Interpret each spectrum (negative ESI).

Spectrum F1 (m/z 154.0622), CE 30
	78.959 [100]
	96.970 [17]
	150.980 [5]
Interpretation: The ion is C6H8N3O2-. This scan alone may not settle the call. The spectrum may be mixed. RT 217 s.

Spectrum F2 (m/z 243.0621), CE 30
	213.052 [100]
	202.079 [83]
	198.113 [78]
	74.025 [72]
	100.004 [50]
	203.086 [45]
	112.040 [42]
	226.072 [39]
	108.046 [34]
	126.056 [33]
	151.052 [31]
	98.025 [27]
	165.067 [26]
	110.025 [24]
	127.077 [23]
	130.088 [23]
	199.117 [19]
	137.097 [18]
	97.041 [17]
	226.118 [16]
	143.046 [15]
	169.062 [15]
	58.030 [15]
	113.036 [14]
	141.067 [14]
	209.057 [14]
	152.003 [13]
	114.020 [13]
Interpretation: Tentative composition C9H11N2O6-. (p = 0.65) The spectrum may be mixed. RT 217 s.
Assigned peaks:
213.052: C8H9N2O5- (loss of CH2O)
169.062: C7H9N2O3- (loss of C2H2O3)
165.067: C8H9N2O2- (loss of CH2O4)
151.052: C7H7N2O2- (loss of C2H4O4)
143.046: C5H7N2O3-
141.067: C6H9N2O2-
127.077: C7H11O2-
126.056: C6H8NO2-
114.020: C4H4NO3-
113.036: C4H5N2O2-
112.040: C5H6NO2-
110.025: C5H4NO2-
108.046: C6H6NO-
100.004: C3H2NO3-
98.025: C4H4NO2-
97.041: C4H5N2O-
74.025: C2H4NO2-
58.030: C2H4NO-

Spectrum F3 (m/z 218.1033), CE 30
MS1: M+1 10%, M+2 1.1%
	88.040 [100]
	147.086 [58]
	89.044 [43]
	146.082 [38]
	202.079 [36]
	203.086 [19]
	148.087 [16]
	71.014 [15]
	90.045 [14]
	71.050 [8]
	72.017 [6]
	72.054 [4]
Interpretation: [M-H]- of C9H17NO5; best candidate, uncertain: pantothenic acid, CC(C)(CO)C(O)C(=O)NCCC(=O)O. Some main peaks are unassigned, so the spectrum may be mixed. RT 216 s.

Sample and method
MS platform: Thermo Orbitrap Exploris 120
Preparation in this study: Cells scraped in cold 80% methanol, sonicated, dried under nitrogen, reconstituted; HILIC (BEH Amide) negative-mode Orbitrap Exploris 120, m/z 70-1050, MS2 HCD; pooled QC injected every 10 runs.
Sample: run type: pooled QC; material: Tumor cells; chromatography: HILIC; ACQUITY UPLC BEH Amide (150 x 2.1 mm, 1.7 μm)
Title: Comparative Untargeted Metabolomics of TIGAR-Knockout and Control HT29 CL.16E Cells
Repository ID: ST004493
